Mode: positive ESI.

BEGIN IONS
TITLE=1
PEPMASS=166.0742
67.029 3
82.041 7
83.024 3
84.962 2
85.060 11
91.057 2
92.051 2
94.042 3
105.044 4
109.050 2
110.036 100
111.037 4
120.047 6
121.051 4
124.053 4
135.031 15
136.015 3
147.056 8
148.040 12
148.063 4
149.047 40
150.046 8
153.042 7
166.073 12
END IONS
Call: Likely formula C6H7N5O ([M+H]+, ion C6H8N5O+). This scan alone may not settle the call. Estimated probability 0.76. Observed at 27 s.
Possible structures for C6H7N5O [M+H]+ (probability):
- 1-Methylguanine, Cn1c(N)nc2nc[nH]c2c1=O (0.27)
- something else (0.73)
Annotated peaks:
- 166.073 = precursor
- 149.047 = C6H5N4O+ loss of NH3
- 135.031 = C5H3N4O+ loss of CH5N
- 110.036 = C4H4N3O+ loss of C2H4N2
- 82.041 = C3H4N3+ loss of C3H4N2O

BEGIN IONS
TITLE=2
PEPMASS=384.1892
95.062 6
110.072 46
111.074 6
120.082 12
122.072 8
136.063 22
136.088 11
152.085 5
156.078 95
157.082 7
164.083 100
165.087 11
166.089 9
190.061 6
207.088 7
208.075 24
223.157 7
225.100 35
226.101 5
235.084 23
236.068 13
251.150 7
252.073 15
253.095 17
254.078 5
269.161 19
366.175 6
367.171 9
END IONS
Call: [M+H]+ of C16H25N5O6; a weak lead is CC(C)CC(NC(=O)C(Cc1cnc[nH]1)NC(=O)C(N)CC(=O)O)C(=O)O or something close to it. Estimated probability 0.51. Observed at 32 s.
Annotated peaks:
- 366.175 = C16H24N5O5+ loss of H2O
- 269.161 = C12H21N4O3+ loss of C4H5NO3
- 254.078 = C10H12N3O5+ loss of C6H14N2O
- 253.095 = C10H13N4O4+ loss of C6H13NO2
- 252.073 = C9H10N5O4+ loss of C7H16O2
- 236.068 = C10H10N3O4+ loss of C6H16N2O2
- 235.084 = C10H11N4O3+ loss of C6H15NO3
- 225.100 = C9H13N4O3+ loss of C7H13NO3
- 190.061 = C9H8N3O2+ loss of C7H18N2O4
- 164.083 = C8H10N3O+
- 156.078 = C6H10N3O2+
- 136.088 = C7H10N3+
- 122.072 = C6H8N3+
- 120.082 = C8H10N+
- 110.072 = C5H8N3+
- 95.062 = C5H7N2+

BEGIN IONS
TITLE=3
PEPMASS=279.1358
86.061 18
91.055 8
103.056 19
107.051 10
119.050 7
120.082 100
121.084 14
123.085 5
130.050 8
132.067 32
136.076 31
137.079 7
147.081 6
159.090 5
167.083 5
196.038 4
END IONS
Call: [M+H]+ of C14H18N2O4; a weak lead is tyrosyl-proline, NC(Cc1ccc(O)cc1)C(=O)N1CCCC1C(=O)O or something close to it. Estimated probability 0.63. Observed at 44 s.
Possible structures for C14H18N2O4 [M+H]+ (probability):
- tyrosyl-proline, NC(Cc1ccc(O)cc1)C(=O)N1CCCC1C(=O)O (0.63)
- NC(Cc1ccccc1)C(=O)N1CC(O)CC1C(=O)O (0.04)
- something else (0.33)
Annotated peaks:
- 167.083 = C8H11N2O2+ loss of C6H8O2
- 147.081 = C10H11O+ loss of C4H8N2O3
- 136.076 = C8H10NO+ loss of C6H9NO3
- 132.067 = C5H10NO3+ loss of C9H9NO
- 130.050 = C5H8NO3+ loss of C9H11NO
- 120.082 = C8H10N+ loss of C6H9NO4
- 119.050 = C8H7O+ loss of C6H12N2O3
- 107.051 = C7H7O+ loss of C7H12N2O3
- 103.056 = C8H7+ loss of C6H12N2O4
- 91.055 = C7H7+ loss of C7H12N2O4
- 86.061 = C4H8NO+ loss of C10H11NO3

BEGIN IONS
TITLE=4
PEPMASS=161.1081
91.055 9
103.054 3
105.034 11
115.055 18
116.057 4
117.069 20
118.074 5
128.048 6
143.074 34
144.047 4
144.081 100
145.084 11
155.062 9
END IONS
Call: [M+H]+ of C10H12N2, probably Tryptamine, NCCc1c[nH]c2ccccc12. Class: Indoles and derivatives. Estimated probability 0.83. Observed at 101 s.
Possible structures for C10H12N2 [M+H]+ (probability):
- Tryptamine, NCCc1c[nH]c2ccccc12 (0.83)
- something else (0.17)
Annotated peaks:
- 144.081 = C10H10N+ loss of NH3
- 117.069 = C9H9+ loss of CH4N2
- 115.055 = C9H7+ loss of CH6N2
- 91.055 = C7H7+ loss of C3H6N2

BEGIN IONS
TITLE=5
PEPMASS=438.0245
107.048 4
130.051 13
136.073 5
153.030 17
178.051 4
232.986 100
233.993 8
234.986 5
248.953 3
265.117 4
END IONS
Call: Likely inorganic or metal-containing ion. Estimated probability 0.80. Observed at 111 s.

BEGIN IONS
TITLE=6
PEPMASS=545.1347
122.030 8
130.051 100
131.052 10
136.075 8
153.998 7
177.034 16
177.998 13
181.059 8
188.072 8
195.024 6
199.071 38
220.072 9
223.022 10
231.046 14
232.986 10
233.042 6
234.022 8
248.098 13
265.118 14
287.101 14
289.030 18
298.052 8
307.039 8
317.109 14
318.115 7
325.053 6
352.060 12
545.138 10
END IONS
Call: Likely formula C21H28N4O9S2 ([M+H]+, ion C21H29N4O9S2+). This scan alone may not settle the call. Estimated probability 0.92. Observed at 129 s.
Possible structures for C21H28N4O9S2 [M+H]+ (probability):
- NC(CSSCC(NC(=O)CCC(NC(=O)Cc1ccccc1)C(=O)O)C(=O)NCC(=O)O)C(=O)O (in silico) (0.18)
- something else (0.82)
Annotated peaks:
- 545.138 = precursor
- 248.098 = C10H18NO4S+
- 220.072 = C10H10N3O3+
- 188.072 = C11H10NO2+
- 136.075 = C8H10NO+
- 130.051 = C5H8NO3+

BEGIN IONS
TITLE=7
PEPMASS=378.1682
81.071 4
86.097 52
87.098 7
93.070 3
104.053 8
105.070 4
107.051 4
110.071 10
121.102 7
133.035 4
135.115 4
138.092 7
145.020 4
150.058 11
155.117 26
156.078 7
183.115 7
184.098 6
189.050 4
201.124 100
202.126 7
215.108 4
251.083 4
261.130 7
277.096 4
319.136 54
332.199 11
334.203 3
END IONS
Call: Likely formula C15H27N3O6S ([M+H]+, ion C15H28N3O6S+). Estimated probability 0.80. Observed at 160 s.
Possible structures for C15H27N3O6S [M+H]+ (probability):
- Asp-Ile-Met, CCC(C)C(NC(=O)C(N)CC(=O)O)C(=O)NC(CCSC)C(=O)O (0.21)
- Leu-Asp-Met, CSCCC(NC(=O)C(CC(=O)O)NC(=O)C(N)CC(C)C)C(=O)O (0.08)
- Ile-Asp-Met, CCC(C)C(N)C(=O)NC(CC(=O)O)C(=O)NC(CCSC)C(=O)O (0.08)
- Val-Glu-Met, CSCCC(NC(=O)C(CCC(=O)O)NC(=O)C(N)C(C)C)C(=O)O (0.07)
- something else (0.56)
Annotated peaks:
- 319.136 = C13H23N2O5S+ loss of C2H5NO
- 261.130 = C11H21N2O3S+ loss of C4H7NO3
- 201.124 = C9H17N2O3+ loss of C6H11NO3S
- 184.098 = C9H14NO3+ loss of C6H14N2O3S
- 183.115 = C9H15N2O2+ loss of C6H13NO4S
- 156.078 = C6H10N3O2+
- 155.117 = C8H15N2O+
- 138.092 = C8H12NO+
- 135.115 = C5H15N2O2+
- 121.102 = C9H13+
- 110.071 = C5H8N3+
- 105.070 = C8H9+
- 104.053 = C4H10NS+
- 86.097 = C5H12N+

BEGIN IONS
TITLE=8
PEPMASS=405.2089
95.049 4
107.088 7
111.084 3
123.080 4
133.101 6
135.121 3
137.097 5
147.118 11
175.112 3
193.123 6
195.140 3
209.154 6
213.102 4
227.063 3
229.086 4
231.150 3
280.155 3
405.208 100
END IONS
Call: Tentative composition C19H31O9+. The selected precursor is its M+2 isotope peak. Estimated probability 0.59. Observed at 188 s.

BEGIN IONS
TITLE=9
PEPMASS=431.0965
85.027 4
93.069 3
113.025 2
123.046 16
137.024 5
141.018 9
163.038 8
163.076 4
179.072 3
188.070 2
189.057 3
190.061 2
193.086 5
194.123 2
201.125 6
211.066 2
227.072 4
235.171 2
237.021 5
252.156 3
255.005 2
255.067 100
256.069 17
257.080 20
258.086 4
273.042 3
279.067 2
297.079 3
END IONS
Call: Likely formula C21H18O10 ([M+H]+, ion C21H19O10+). Estimated probability 0.87. Observed at 196 s.
Possible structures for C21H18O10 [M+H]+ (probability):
- daidzein-7-o-glucuronide, O=C(O)C1OC(Oc2ccc3c(=O)c(-c4ccc(O)cc4)coc3c2)C(O)C(O)C1O (0.45)
- Daidzein 4'-O-glucuronide, O=C(O)C1OC(Oc2ccc(-c3coc4cc(O)ccc4c3=O)cc2)C(O)C(O)C1O (0.05)
- something else (0.50)
Annotated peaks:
- 257.080 = C15H13O4+ loss of C6H6O6
- 255.067 = C15H11O4+ loss of C6H8O6
- 193.086 = C11H13O3+
- 163.038 = C9H7O3+
- 141.018 = C6H5O4+
- 137.024 = C7H5O3+
- 123.046 = C7H7O2+

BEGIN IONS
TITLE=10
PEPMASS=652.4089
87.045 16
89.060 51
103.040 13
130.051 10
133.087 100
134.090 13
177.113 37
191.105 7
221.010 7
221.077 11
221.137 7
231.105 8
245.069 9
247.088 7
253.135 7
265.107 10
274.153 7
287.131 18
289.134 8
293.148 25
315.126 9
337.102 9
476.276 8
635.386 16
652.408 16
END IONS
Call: Tentative composition C28H62NO15+. Estimated probability 0.74. Observed at 210 s.
Annotated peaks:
- 652.408 = precursor
- 635.386 = C28H59O15+ loss of NH3
- 476.276 = C19H42NO12+ loss of C9H20O3
- 315.126 = C18H19O5+
- 287.131 = C17H19O4+
- 265.107 = C14H17O5+
- 245.069 = C10H13O7+
- 221.137 = C10H21O5+
- 177.113 = C8H17O4+
- 133.087 = C6H13O3+
- 103.040 = C4H7O3+
- 89.060 = C4H9O2+
- 87.045 = C4H7O2+

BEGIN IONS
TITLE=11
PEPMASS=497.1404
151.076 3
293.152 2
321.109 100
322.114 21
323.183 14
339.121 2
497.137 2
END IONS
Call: Tentative composition C24H26NaO10+. This scan alone may not settle the call. Estimated probability 0.83. Observed at 228 s.
Annotated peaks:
- 321.109 = C18H18NaO4+ loss of C6H8O6

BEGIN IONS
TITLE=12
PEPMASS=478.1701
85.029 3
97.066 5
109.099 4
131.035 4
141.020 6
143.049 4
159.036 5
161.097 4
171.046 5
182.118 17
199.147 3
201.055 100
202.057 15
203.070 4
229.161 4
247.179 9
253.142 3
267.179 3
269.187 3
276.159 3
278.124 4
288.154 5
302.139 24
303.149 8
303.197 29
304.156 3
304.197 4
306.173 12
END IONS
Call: Precursor loses C6H8O6 to 302.139. Ranked ion formulas (unconfirmed): C21H29NNaO10+ (score 0.09, explains 93%). Observed at 239 s.

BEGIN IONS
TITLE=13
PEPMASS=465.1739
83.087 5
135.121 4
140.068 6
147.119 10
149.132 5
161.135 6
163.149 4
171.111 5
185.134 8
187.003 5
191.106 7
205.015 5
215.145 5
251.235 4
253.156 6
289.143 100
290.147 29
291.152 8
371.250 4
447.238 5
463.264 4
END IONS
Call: Precursor loses C6H8O6 to 289.143. By mass alone: 83.087 C6H11+. Observed at 273 s.

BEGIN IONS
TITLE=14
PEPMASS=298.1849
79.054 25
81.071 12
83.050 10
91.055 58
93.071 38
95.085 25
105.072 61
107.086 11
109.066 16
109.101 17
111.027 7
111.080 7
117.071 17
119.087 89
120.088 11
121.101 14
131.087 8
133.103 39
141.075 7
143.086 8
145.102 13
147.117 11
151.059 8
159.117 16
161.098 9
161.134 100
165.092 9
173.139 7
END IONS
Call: Tentative composition C12H28NO7+. This spectrum alone may not be enough to confirm it. Estimated probability 0.62. Observed at 290 s.
Annotated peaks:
- 165.092 = C10H13O2+ loss of C2H15NO5
- 161.098 = C11H13O+ loss of CH15NO6
- 151.059 = C5H11O5+ loss of C7H17NO2
- 147.117 = C11H15+ loss of CH13NO7
- 145.102 = C11H13+ loss of CH15NO7
- 143.086 = C11H11+ loss of CH17NO7
- 133.103 = C10H13+ loss of C2H15NO7
- 131.087 = C10H11+ loss of C2H17NO7
- 121.101 = C9H13+ loss of C3H15NO7
- 119.087 = C9H11+ loss of C3H17NO7
- 117.071 = C9H9+ loss of C3H19NO7
- 111.080 = C7H11O+ loss of C5H17NO6
- 109.101 = C8H13+ loss of C4H15NO7
- 109.066 = C7H9O+ loss of C5H19NO6
- 107.086 = C8H11+ loss of C4H17NO7
- 105.072 = C8H9+ loss of C4H19NO7
- 95.085 = C7H11+
- 93.071 = C7H9+
- 91.055 = C7H7+
- 83.050 = C5H7O+
- 81.071 = C6H9+
- 79.054 = C6H7+

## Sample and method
Source: Homo sapiens
Acquired on: maXis
Preparation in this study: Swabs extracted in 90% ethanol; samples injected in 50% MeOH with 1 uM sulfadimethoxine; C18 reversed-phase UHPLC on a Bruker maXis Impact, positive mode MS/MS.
This injection: material: urine; treatment: before probiotic supplement; method: C18 RP-UHPLC, positive, Bruker maXis Impact; clinical group: pregnant
Project: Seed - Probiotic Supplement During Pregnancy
